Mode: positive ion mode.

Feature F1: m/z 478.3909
1. 59.069 ... 30
2. 88.112 ... 775 C5H14N+
3. 167.985 ... 25
4. 460.229 ... 73
5. 461.281 ... 42
6. 478.386 ... 999 C29H52NO4+ precursor
-> Best ion formula, uncertain: C29H52NO4+. This scan alone may not settle the call. Confidence 0.89. Retention 3.0 min.

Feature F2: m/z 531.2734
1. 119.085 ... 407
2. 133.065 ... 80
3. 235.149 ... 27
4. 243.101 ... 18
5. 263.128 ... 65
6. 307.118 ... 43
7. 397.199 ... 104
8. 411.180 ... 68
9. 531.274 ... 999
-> Low-mass fragments fit 119.085 C9H11+. Ranked ion formulas (unconfirmed): C33H39O6+, score 0.31. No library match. Retention 3.0 min.

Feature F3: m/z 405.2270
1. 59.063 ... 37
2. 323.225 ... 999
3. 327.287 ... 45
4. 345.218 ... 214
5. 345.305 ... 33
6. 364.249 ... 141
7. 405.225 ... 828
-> Ranked ion formulas (unconfirmed): C24H29N4O2+, score 0.18. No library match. Retention 3.2 min.

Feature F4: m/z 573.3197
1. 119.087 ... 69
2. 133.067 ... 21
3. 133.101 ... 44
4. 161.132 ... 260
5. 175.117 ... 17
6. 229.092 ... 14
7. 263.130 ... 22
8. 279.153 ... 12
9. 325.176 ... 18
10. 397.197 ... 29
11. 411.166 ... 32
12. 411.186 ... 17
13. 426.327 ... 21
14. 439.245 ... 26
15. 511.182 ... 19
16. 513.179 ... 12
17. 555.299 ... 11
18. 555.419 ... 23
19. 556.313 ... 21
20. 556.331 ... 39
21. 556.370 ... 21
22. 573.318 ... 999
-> Low-mass fragments fit 161.132 C12H17+, 133.101 C10H13+. No confident formula. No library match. Retention 3.2 min.

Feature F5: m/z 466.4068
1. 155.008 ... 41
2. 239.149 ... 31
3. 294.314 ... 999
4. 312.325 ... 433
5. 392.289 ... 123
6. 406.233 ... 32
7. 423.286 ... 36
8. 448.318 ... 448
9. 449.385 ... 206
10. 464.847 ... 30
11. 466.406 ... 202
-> Best ion formula, uncertain: C25H56NO6+. Retention 3.1 min.

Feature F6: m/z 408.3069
1. 81.020 ... 80
2. 149.023 ... 999 C8H5O3+
3. 164.102 ... 36
4. 167.033 ... 143 C8H7O4+
5. 178.125 ... 90
6. 192.137 ... 62 C12H18NO+
7. 195.124 ... 146 C11H17NO2+•
8. 206.150 ... 52
9. 221.174 ... 252 C11H25O4+
10. 222.179 ... 38
11. 250.176 ... 532
12. 261.148 ... 55
13. 266.167 ... 154
14. 279.162 ... 147
15. 307.242 ... 74 C23H31+
16. 362.306 ... 86 C23H40NO2+
17. 373.315 ... 65
18. 391.282 ... 980 C24H39O4+
19. 391.333 ... 33
20. 391.359 ... 78
21. 406.280 ... 62
22. 408.311 ... 776 C24H42NO4+ precursor
-> C24H42NO4+; most likely C24H38O4 as [M+NH4]+. No structure assigned. Likely class: Benzene and substituted derivatives. Confidence 0.84. Retention 3.1 min.
Candidates for C24H38O4 [M+NH4]+, with the chance of each: Bis(2-ethylhexyl) terephthalate, CCCCC(CC)COC(=O)c1ccc(C(=O)OCC(CC)CCCC)cc1 0.30 | bis(2-ethylhexyl) benzene-1,3-dicarboxylate, CCCCC(CC)COC(=O)c1cccc(C(=O)OCC(CC)CCCC)c1 0.09 | dioctyl benzene-1,4-dicarboxylate, CCCCCCCCOC(=O)c1ccc(C(=O)OCCCCCCCC)cc1 0.06 | bis(6-methylheptyl) benzene-1,3-dicarboxylate, CC(C)CCCCCOC(=O)c1cccc(C(=O)OCCCCCC(C)C)c1 0.04 | dioctyl benzene-1,3-dicarboxylate, CCCCCCCCOC(=O)c1cccc(C(=O)OCCCCCCCC)c1 0.04 | none of these 0.47

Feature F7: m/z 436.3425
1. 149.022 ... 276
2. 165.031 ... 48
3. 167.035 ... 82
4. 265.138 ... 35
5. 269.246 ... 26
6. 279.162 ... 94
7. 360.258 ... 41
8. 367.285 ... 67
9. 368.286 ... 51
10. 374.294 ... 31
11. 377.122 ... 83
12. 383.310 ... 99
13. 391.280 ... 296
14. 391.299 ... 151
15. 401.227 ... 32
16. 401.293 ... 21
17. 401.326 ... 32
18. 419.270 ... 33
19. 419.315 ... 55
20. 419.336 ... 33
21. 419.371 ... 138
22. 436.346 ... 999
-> Precursor loses NH3 to 419.315. No confident formula. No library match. Retention 3.2 min.

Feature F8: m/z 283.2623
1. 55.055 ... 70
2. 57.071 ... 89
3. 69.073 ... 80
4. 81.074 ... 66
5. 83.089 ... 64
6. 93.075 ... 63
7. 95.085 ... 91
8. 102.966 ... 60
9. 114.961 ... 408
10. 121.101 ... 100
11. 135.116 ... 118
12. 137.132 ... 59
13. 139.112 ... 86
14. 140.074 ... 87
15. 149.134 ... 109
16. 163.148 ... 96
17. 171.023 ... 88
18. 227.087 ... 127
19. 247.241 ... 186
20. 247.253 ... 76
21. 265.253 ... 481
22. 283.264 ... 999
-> Ion formula C18H35O2+; adduct and structure open. Retention 3.1 min.

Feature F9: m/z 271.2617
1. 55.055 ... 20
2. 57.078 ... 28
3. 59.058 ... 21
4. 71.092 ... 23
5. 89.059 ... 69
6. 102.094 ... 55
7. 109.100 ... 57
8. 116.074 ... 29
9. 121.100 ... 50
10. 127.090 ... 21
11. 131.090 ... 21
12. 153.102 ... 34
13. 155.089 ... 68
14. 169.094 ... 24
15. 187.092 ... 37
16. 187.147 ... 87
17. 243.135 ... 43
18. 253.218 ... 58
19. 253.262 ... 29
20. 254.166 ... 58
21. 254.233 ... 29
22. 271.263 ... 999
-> Best ion formula, uncertain: C17H35O2+. This scan alone may not settle the call. Retention 3.2 min.

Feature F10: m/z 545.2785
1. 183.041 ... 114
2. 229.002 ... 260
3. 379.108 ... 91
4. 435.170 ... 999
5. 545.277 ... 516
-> Ranked ion formulas (unconfirmed): C27H47O7P2+, score 0.60. The first would be C27H46O7P2 as [M+H]+. Under C27H47O7P2+: main product ions: 435.170 C19H33O7P2+, 379.108 C15H25O7P2+, 229.002 C5H11O6P2+. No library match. Retention 3.1 min.

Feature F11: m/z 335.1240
1. 149.022 ... 27 C6H6NaO3+
2. 176.160 ... 7
3. 251.150 ... 9
4. 335.125 ... 999 C19H20NaO4+ precursor
-> [M+Na]+ of C19H20O4; probably Benzyl butyl phthalate, CCCCOC(=O)c1ccccc1C(=O)OCc1ccccc1 or a near isomer. Likely class: Benzene and substituted derivatives. This ion alone may not settle the call. Confidence 0.83. Retention 3.2 min.

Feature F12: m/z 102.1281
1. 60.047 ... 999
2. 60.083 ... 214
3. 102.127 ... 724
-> Best ion formula, uncertain: C6H16N+. Retention 3.0 min.

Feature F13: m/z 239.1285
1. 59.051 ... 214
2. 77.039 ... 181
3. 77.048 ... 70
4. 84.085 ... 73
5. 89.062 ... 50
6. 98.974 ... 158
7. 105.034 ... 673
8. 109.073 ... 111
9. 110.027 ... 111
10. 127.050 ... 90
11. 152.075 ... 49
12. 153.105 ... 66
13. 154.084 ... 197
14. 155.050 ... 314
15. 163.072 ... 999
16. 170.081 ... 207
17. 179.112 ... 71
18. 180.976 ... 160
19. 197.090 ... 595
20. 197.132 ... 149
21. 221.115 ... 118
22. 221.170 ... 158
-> Best ion formula, uncertain: C13H19O4+. This scan alone may not settle the call. Retention 3.2 min.

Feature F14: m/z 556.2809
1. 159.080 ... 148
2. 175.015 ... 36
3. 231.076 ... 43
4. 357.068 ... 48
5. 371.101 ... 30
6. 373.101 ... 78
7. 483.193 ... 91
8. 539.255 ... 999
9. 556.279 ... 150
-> Precursor loses NH3 to 539.255. Ranked ion formulas (unconfirmed): C24H43N3NaO10+, score 0.80; C30H42N3O5S+, score 0.20. The first would be C24H43N3O10 as [M+Na]+. Under C24H43N3NaO10+: fragment formulas: 539.255 C24H40N2NaO10+, 483.193 C20H32N2NaO10+, 159.080 C11H11O+. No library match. Retention 2.9 min.

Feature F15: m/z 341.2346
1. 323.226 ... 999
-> Probably not a sample metabolite as such: calcium adduct ion, CaC18H37O3+. Confidence 0.53. Retention 3.3 min.

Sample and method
Species: Mus musculus
Run details: material: sciatic nerve; strain: C57BL/6; treatment: high-fat diet, diet reversed to control; time: 24 weeks of age
Data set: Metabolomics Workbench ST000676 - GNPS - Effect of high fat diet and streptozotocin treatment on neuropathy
